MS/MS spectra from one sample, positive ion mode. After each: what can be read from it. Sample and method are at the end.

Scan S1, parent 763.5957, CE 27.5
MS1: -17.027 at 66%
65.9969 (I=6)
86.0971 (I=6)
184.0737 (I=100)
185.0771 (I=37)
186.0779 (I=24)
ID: Ion formula probably C41H84N2O8P+. Estimated probability 0.68. RT = 673 s.
Assigned peaks: 184.0737 = C5H15NO4P+; 86.0971 = C5H12N+; 65.9969 = C3NO+

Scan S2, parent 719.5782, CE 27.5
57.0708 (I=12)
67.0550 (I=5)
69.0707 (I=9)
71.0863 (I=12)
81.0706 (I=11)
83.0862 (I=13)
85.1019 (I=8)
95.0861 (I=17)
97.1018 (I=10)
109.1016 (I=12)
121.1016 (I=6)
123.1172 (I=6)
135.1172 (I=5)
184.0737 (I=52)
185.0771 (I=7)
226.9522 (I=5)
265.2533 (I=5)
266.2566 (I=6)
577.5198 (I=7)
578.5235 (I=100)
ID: The ion is C40H81NO7P+. Likely class: Glycerophospholipids. What was isolated is the M+1 isotope of that ion. Estimated probability 0.94. The spectrum may be mixed. RT = 684 s

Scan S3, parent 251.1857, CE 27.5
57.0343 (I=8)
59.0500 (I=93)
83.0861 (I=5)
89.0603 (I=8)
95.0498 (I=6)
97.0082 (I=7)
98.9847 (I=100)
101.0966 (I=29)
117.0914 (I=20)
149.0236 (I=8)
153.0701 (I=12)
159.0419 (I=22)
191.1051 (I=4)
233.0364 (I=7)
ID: Ion C12H27O5+, likely [M+H]+ of C12H26O5; structure open. Likely class: Organooxygen compounds. Estimated probability 0.98. The spectrum may be mixed. RT = 758 s.
Possible structures for C12H26O5 [M+H]+ (probability): Tetrapropylene glycol, CC(O)COC(C)COC(C)COC(C)CO, p=0.31; 1-[2-[2-(2-hydroxypropoxy)propoxy]propoxy]propan-2-ol, CC(O)COCC(C)OCC(C)OCC(C)O, p=0.06; 3-[3-[3-(3-hydroxypropoxy)propoxy]propoxy]propan-1-ol, OCCCOCCCOCCCOCCCO, p=0.05; CC(O)COC(C)COCC(C)OCC(C)O, p=0.03; something else, p=0.55
Assigned peaks: 117.0914 = C6H13O2+; 101.0966 = C6H13O+; 95.0498 = C6H7O+; 89.0603 = C4H9O2+; 83.0861 = C6H11+; 59.0500 = C3H7O+; 57.0343 = C3H5O+

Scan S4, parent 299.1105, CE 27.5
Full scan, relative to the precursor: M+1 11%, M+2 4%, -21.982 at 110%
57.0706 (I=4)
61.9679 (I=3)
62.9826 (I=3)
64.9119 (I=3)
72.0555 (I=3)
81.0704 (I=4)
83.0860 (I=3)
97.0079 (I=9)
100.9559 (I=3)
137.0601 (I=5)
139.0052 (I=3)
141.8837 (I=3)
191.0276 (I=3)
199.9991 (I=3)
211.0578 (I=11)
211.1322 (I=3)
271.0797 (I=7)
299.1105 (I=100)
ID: [M+Na]+ of C12H20O7; a weak lead is Triethyl citrate, CCOC(=O)CC(O)(CC(=O)OCC)C(=O)OCC or something close to it. RT = 770 s

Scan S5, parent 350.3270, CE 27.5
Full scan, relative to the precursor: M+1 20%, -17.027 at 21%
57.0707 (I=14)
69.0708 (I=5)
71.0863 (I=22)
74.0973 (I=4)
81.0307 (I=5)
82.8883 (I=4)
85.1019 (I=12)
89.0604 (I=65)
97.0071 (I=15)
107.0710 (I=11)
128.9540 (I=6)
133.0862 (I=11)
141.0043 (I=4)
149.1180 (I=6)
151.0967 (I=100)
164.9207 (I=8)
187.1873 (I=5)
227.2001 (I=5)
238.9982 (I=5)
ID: [M+NH4]+ of C19H40O4; a weak lead is 2-[2-(2-tridecoxyethoxy)ethoxy]ethanol, CCCCCCCCCCCCCOCCOCCOCCO or something close to it. Likely class: Organooxygen compounds. Estimated probability 0.55. RT = 778 s.
Possible structures for C19H40O4 [M+NH4]+ (probability): 2-[2-(2-tridecoxyethoxy)ethoxy]ethanol, CCCCCCCCCCCCCOCCOCCOCCO, p=0.55; 2-[2-[2-(11-methyldodecoxy)ethoxy]ethoxy]ethanol, CC(C)CCCCCCCCCCOCCOCCOCCO, p=0.07; something else, p=0.38
Assigned peaks: 151.0967 = C6H15O4+; 149.1180 = C7H17O3+; 107.0710 = C4H11O3+; 85.1019 = C6H13+; 71.0863 = C5H11+; 69.0708 = C5H9+; 57.0707 = C4H9+

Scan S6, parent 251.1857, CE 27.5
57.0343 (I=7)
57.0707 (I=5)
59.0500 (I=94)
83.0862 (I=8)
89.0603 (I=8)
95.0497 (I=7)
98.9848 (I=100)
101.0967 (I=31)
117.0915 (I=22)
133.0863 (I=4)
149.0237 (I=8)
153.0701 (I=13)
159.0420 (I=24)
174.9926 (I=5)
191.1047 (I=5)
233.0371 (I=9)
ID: Ion C12H27O5+, likely [M+H]+ of C12H26O5; structure open. Likely class: Organooxygen compounds. Estimated probability 0.98. The spectrum may be mixed. RT = 780 s.
Possible structures for C12H26O5 [M+H]+ (probability): Tetrapropylene glycol, CC(O)COC(C)COC(C)COC(C)CO, p=0.31; 1-[2-[2-(2-hydroxypropoxy)propoxy]propoxy]propan-2-ol, CC(O)COCC(C)OCC(C)OCC(C)O, p=0.06; 3-[3-[3-(3-hydroxypropoxy)propoxy]propoxy]propan-1-ol, OCCCOCCCOCCCOCCCO, p=0.05; CC(O)COC(C)COCC(C)OCC(C)O, p=0.03; something else, p=0.55
Assigned peaks: 133.0863 = C6H13O3+; 117.0915 = C6H13O2+; 101.0967 = C6H13O+; 95.0497 = C6H7O+; 89.0603 = C4H9O2+; 83.0862 = C6H11+; 59.0500 = C3H7O+; 57.0707 = C4H9+; 57.0343 = C3H5O+

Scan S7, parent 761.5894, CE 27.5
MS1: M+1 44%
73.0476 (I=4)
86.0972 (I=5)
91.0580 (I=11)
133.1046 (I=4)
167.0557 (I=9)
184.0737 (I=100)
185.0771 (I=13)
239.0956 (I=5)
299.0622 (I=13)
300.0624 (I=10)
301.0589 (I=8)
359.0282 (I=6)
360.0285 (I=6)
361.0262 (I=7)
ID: Probably PC 34:1, C42H82NO8P, as [M+H]+. What was isolated is the M+1 isotope of that ion. Estimated probability 0.76. RT = 789 s

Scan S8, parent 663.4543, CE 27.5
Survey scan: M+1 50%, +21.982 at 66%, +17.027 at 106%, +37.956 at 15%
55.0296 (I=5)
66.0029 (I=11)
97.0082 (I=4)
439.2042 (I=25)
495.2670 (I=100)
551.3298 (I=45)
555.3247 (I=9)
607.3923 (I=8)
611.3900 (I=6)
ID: Likely Tris(2,4-di-tert-butylphenyl)phosphate, CC(C)(C)c1ccc(OP(=O)(Oc2ccc(C(C)(C)C)cc2C(C)(C)C)Oc2ccc(C(C)(C)C)cc2C(C)(C)C)c(C(C)(C)C)c1 (C42H63O4P, [M+H]+). Likely class: Organic phosphoric acids and derivatives. Estimated probability 0.77. RT = 796 s.
Possible structures for C42H63O4P [M+H]+ (probability): Tris(2,4-di-tert-butylphenyl)phosphate, CC(C)(C)c1ccc(OP(=O)(Oc2ccc(C(C)(C)C)cc2C(C)(C)C)Oc2ccc(C(C)(C)C)cc2C(C)(C)C)c(C(C)(C)C)c1, p=0.77; tris(3,5-ditert-butylphenyl) phosphate, CC(C)(C)c1cc(OP(=O)(Oc2cc(C(C)(C)C)cc(C(C)(C)C)c2)Oc2cc(C(C)(C)C)cc(C(C)(C)C)c2)cc(C(C)(C)C)c1, p=0.04; something else, p=0.19
Assigned peaks: 607.3923 = C38H56O4P+ loss of C4H8; 551.3298 = C34H48O4P+; 495.2670 = C30H40O4P+; 439.2042 = C26H32O4P+

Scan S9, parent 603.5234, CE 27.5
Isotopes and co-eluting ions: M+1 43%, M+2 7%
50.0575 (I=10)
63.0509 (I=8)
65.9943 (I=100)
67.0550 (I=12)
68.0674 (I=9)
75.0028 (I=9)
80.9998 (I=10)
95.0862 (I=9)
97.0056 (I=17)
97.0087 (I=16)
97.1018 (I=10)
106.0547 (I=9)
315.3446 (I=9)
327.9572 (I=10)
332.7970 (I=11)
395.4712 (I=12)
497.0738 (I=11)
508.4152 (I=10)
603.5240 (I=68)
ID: The ion is C36H72KN2O2+. This ion alone may not settle the call. Much of the strong signal is not assigned to this ion. RT = 810 s

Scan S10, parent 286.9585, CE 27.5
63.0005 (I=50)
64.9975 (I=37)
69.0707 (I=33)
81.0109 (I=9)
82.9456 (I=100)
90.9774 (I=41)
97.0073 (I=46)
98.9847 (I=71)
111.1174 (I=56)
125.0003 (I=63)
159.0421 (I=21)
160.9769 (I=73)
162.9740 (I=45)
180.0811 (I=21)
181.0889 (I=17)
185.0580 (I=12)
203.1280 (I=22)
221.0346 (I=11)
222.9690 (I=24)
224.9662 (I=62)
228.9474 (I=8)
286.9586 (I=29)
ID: The ion is C6H13Cl3O4P+. What was isolated is the M+2 isotope of that ion. The spectrum may be mixed. RT = 823 s

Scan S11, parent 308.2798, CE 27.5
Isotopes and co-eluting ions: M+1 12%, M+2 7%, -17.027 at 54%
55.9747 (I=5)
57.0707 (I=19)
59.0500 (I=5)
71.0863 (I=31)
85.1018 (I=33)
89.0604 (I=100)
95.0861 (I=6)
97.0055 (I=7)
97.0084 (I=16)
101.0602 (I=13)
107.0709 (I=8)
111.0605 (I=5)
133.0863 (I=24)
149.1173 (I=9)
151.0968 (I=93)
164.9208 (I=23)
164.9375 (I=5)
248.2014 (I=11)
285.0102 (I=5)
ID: [M+NH4]+ of C16H34O4; a weak lead is 2-[2-(2-decoxyethoxy)ethoxy]ethanol, CCCCCCCCCCOCCOCCOCCO or something close to it. Likely class: Organooxygen compounds. Estimated probability 0.51. RT = 834 s.
Possible structures for C16H34O4 [M+NH4]+ (probability): 2-[2-(2-decoxyethoxy)ethoxy]ethanol, CCCCCCCCCCOCCOCCOCCO, p=0.39; 2-[2-(2-decan-2-yloxyethoxy)ethoxy]ethanol, CCCCCCCCC(C)OCCOCCOCCO, p=0.18; something else, p=0.43
Assigned peaks: 151.0968 = C6H15O4+; 149.1173 = C7H17O3+; 107.0709 = C4H11O3+; 101.0602 = C5H9O2+; 95.0861 = C7H11+; 85.1018 = C6H13+; 71.0863 = C5H11+; 59.0500 = C3H7O+; 57.0707 = C4H9+

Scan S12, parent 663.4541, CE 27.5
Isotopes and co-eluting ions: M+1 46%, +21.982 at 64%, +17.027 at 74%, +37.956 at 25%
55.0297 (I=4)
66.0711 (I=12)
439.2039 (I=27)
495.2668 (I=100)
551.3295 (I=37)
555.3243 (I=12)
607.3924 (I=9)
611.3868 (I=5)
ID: Likely Tris(2,4-di-tert-butylphenyl)phosphate, CC(C)(C)c1ccc(OP(=O)(Oc2ccc(C(C)(C)C)cc2C(C)(C)C)Oc2ccc(C(C)(C)C)cc2C(C)(C)C)c(C(C)(C)C)c1 (C42H63O4P, [M+H]+). Likely class: Organic phosphoric acids and derivatives. Estimated probability 0.77. RT = 890 s.
Possible structures for C42H63O4P [M+H]+ (probability): Tris(2,4-di-tert-butylphenyl)phosphate, CC(C)(C)c1ccc(OP(=O)(Oc2ccc(C(C)(C)C)cc2C(C)(C)C)Oc2ccc(C(C)(C)C)cc2C(C)(C)C)c(C(C)(C)C)c1, p=0.77; tris(3,5-ditert-butylphenyl) phosphate, CC(C)(C)c1cc(OP(=O)(Oc2cc(C(C)(C)C)cc(C(C)(C)C)c2)Oc2cc(C(C)(C)C)cc(C(C)(C)C)c2)cc(C(C)(C)C)c1, p=0.04; something else, p=0.19
Assigned peaks: 607.3924 = C38H56O4P+ loss of C4H8; 551.3295 = C34H48O4P+; 495.2668 = C30H40O4P+; 439.2039 = C26H32O4P+

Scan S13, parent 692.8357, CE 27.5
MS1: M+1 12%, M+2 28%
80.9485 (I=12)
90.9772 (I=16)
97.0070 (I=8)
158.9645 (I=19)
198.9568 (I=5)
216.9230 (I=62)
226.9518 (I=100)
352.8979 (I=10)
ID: Reads as inorganic or metal-containing ion. Estimated probability 0.80. RT = 936 s

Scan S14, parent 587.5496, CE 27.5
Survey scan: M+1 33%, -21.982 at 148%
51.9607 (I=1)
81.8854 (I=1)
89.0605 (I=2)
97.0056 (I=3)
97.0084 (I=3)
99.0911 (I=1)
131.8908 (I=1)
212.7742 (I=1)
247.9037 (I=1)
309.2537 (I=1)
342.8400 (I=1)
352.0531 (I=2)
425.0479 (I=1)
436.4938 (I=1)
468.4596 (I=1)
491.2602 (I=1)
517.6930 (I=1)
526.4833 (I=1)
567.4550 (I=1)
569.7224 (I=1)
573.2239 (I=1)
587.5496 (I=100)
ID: The ion is C36H72N2NaO2+. This ion alone may not settle the call. RT = 1050 s

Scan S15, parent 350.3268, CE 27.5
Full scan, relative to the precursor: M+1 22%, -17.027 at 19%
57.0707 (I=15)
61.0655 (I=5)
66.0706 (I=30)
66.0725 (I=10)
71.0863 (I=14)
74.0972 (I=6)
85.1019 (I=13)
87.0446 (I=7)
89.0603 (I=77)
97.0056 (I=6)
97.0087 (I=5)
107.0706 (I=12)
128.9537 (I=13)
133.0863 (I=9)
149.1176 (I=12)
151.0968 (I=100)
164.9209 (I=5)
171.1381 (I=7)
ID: Ion C19H44NO4+, likely [M+NH4]+ of C19H40O4; structure open. Likely class: Organooxygen compounds. Estimated probability 0.90. RT = 1061 s.
Possible structures for C19H40O4 [M+NH4]+ (probability): 2-[2-(2-tridecoxyethoxy)ethoxy]ethanol, CCCCCCCCCCCCCOCCOCCOCCO, p=0.50; 2-[2-(2-tridecan-2-yloxyethoxy)ethoxy]ethanol, CCCCCCCCCCCC(C)OCCOCCOCCO, p=0.07; 2-[2-[2-(11-methyldodecoxy)ethoxy]ethoxy]ethanol, CC(C)CCCCCCCCCCOCCOCCOCCO, p=0.03; something else, p=0.40
Assigned peaks: 171.1381 = C10H19O2+; 151.0968 = C6H15O4+; 149.1176 = C7H17O3+; 107.0706 = C4H11O3+; 87.0446 = C4H7O2+; 85.1019 = C6H13+; 71.0863 = C5H11+; 61.0655 = C3H9O+; 57.0707 = C4H9+

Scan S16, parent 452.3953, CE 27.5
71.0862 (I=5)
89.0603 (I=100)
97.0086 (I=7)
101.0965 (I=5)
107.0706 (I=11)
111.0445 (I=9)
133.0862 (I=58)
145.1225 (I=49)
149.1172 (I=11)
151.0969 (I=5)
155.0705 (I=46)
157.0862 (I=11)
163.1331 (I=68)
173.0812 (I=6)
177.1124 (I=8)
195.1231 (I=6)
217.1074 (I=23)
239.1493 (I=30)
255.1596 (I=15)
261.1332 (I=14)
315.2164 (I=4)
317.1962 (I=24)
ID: Ion C24H54NO6+, likely [M+NH4]+ of C24H50O6; structure open. Estimated probability 0.79. The spectrum may be mixed. RT = 1069 s.
Possible structures for C24H50O6 [M+NH4]+ (probability): CCCCCCCCCCCCCCOCCOCCOCCOCCOCCO, p=0.15; CCCCCCCCCCOCCOCCOCCOCCOCCOCCCC, p=0.09; something else, p=0.76
Assigned peaks: 239.1493 = C10H23O6+; 195.1231 = C8H19O5+; 173.0812 = C8H13O4+; 163.1331 = C8H19O3+; 157.0862 = C8H13O3+; 155.0705 = C8H11O3+; 151.0969 = C6H15O4+; 149.1172 = C7H17O3+; 145.1225 = C8H17O2+; 111.0445 = C6H7O2+; 107.0706 = C4H11O3+; 101.0965 = C6H13O+; 71.0862 = C5H11+

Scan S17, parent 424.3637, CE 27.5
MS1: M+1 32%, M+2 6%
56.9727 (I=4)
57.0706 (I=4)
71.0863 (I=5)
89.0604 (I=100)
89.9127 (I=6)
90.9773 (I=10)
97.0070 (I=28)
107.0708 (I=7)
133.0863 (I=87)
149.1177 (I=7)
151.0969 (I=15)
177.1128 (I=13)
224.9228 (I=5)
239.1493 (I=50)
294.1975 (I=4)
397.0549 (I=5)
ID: Likely Laureth-5, CCCCCCCCCCCCOCCOCCOCCOCCOCCO or a close isomer (C22H46O6, [M+NH4]+). Likely class: Organooxygen compounds. Estimated probability 0.76. RT = 1112 s.
Possible structures for C22H46O6 [M+NH4]+ (probability): Laureth-5, CCCCCCCCCCCCOCCOCCOCCOCCOCCO, p=0.48; CCCCCCCCCCC(C)OCCOCCOCCOCCOCCO, p=0.17; CCCCCCCCCC(CC)OCCOCCOCCOCCOCCO, p=0.09; CCCCCCCC(CCCC)OCCOCCOCCOCCOCCO, p=0.04; something else, p=0.22
Assigned peaks: 239.1493 = C10H23O6+; 151.0969 = C6H15O4+; 149.1177 = C7H17O3+; 107.0708 = C4H11O3+; 71.0863 = C5H11+; 57.0706 = C4H9+

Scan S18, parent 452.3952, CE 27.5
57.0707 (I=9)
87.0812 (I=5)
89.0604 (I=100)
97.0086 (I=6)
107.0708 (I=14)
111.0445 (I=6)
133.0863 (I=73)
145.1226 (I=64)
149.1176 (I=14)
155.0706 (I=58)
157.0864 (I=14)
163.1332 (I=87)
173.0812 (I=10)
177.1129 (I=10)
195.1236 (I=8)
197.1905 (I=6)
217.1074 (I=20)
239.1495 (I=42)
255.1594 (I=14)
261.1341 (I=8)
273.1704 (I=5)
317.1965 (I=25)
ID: Ion C24H54NO6+, likely [M+NH4]+ of C24H50O6; structure open. Estimated probability 0.79. The spectrum may be mixed. RT = 1138 s.
Possible structures for C24H50O6 [M+NH4]+ (probability): CCCCCCCCCCCCCCOCCOCCOCCOCCOCCO, p=0.15; CCCCCCCCCCOCCOCCOCCOCCOCCOCCCC, p=0.09; something else, p=0.76
Assigned peaks: 239.1495 = C10H23O6+; 197.1905 = C13H25O+; 195.1236 = C8H19O5+; 173.0812 = C8H13O4+; 163.1332 = C8H19O3+; 157.0864 = C8H13O3+; 155.0706 = C8H11O3+; 149.1176 = C7H17O3+; 145.1226 = C8H17O2+; 111.0445 = C6H7O2+; 107.0708 = C4H11O3+; 87.0812 = C5H11O+; 57.0707 = C4H9+

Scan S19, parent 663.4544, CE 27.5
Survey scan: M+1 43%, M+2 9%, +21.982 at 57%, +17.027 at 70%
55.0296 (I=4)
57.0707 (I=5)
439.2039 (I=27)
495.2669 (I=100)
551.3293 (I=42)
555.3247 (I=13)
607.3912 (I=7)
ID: Likely Tris(2,4-di-tert-butylphenyl)phosphate, CC(C)(C)c1ccc(OP(=O)(Oc2ccc(C(C)(C)C)cc2C(C)(C)C)Oc2ccc(C(C)(C)C)cc2C(C)(C)C)c(C(C)(C)C)c1 (C42H63O4P, [M+H]+). Likely class: Organic phosphoric acids and derivatives. Estimated probability 0.77. RT = 1144 s.
Possible structures for C42H63O4P [M+H]+ (probability): Tris(2,4-di-tert-butylphenyl)phosphate, CC(C)(C)c1ccc(OP(=O)(Oc2ccc(C(C)(C)C)cc2C(C)(C)C)Oc2ccc(C(C)(C)C)cc2C(C)(C)C)c(C(C)(C)C)c1, p=0.77; tris(3,5-ditert-butylphenyl) phosphate, CC(C)(C)c1cc(OP(=O)(Oc2cc(C(C)(C)C)cc(C(C)(C)C)c2)Oc2cc(C(C)(C)C)cc(C(C)(C)C)c2)cc(C(C)(C)C)c1, p=0.04; something else, p=0.19
Assigned peaks: 607.3912 = C38H56O4P+ loss of C4H8; 551.3293 = C34H48O4P+; 495.2669 = C30H40O4P+; 439.2039 = C26H32O4P+; 57.0707 = C4H9+

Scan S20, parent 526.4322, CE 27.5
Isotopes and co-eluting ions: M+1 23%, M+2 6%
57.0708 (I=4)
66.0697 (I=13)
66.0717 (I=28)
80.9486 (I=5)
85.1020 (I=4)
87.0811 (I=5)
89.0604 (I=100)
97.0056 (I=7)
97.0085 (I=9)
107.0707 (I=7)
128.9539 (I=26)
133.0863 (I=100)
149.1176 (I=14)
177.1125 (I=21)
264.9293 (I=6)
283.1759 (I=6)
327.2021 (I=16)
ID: Ion C27H60NO8+, likely [M+NH4]+ of C27H56O8; structure open. Likely class: Organooxygen compounds. Estimated probability 0.89. RT = 1146 s.
Possible structures for C27H56O8 [M+NH4]+ (probability): CCCCCCCCCCCCCOCCOCCOCCOCCOCCOCCOCCO, p=0.27; CC(C)CCCCCCCCCCOCCOCCOCCOCCOCCOCCOCCO, p=0.07; CCCCCCCCCCCC(C)OCCOCCOCCOCCOCCOCCOCCO (in silico), p=0.04; something else, p=0.62
Assigned peaks: 327.2021 = C14H31O8+; 283.1759 = C12H27O7+; 149.1176 = C7H17O3+; 107.0707 = C4H11O3+; 87.0811 = C5H11O+; 85.1020 = C6H13+; 57.0708 = C4H9+

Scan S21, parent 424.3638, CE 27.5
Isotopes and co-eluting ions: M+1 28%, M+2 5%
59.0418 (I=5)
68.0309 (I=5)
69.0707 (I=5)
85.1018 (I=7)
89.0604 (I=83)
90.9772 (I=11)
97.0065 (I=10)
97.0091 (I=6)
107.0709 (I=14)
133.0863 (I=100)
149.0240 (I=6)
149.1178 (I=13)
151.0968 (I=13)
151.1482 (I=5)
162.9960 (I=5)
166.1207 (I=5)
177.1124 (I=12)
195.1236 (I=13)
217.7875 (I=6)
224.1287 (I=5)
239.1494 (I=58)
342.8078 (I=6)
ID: Likely Laureth-5, CCCCCCCCCCCCOCCOCCOCCOCCOCCO or a close isomer (C22H46O6, [M+NH4]+). Likely class: Organooxygen compounds. Estimated probability 0.75. RT = 1149 s.
Possible structures for C22H46O6 [M+NH4]+ (probability): Laureth-5, CCCCCCCCCCCCOCCOCCOCCOCCOCCO, p=0.47; CCCCCCCCCCC(C)OCCOCCOCCOCCOCCO, p=0.17; CCCCCCCCCC(CC)OCCOCCOCCOCCOCCO, p=0.09; CCCCCCCC(CCCC)OCCOCCOCCOCCOCCO, p=0.04; something else, p=0.23
Assigned peaks: 239.1494 = C10H23O6+; 195.1236 = C8H19O5+; 151.1482 = C11H19+; 151.0968 = C6H15O4+; 149.1178 = C7H17O3+; 107.0709 = C4H11O3+; 85.1018 = C6H13+; 69.0707 = C5H9+

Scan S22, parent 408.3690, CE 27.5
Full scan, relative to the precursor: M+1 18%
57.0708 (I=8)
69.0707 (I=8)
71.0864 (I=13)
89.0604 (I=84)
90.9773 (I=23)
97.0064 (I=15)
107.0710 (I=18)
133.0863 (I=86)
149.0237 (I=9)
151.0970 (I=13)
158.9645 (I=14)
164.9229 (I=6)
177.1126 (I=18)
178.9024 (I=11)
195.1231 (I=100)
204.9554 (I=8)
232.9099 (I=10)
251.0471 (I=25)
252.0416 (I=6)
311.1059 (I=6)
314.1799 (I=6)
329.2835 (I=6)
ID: Ion formula probably C22H50NO5+. Estimated probability 0.64. RT = 1152 s.
Possible structures for C22H46O5 [M+NH4]+ (probability): 2-[2-[2-(2-tetradecoxyethoxy)ethoxy]ethoxy]ethanol, CCCCCCCCCCCCCCOCCOCCOCCOCCO, p=0.39; CCCCCCCCCCCCC(C)OCCOCCOCCOCCO (in silico), p=0.03; something else, p=0.58
Assigned peaks: 195.1231 = C8H19O5+; 151.0970 = C6H15O4+; 107.0710 = C4H11O3+; 71.0864 = C5H11+; 69.0707 = C5H9+; 57.0708 = C4H9+

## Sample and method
Organism or sample type: Homo sapiens
Acquired on: Thermo Q Exactive Orbitrap
Sample metadata: material: Adipocyte spheroids; time: day 12; method: ACN phase; reversed phase C18; positive mode; strain: TERT-hWA; treatment: adipogenic differentiation cocktail; extract: ACN phase
Study: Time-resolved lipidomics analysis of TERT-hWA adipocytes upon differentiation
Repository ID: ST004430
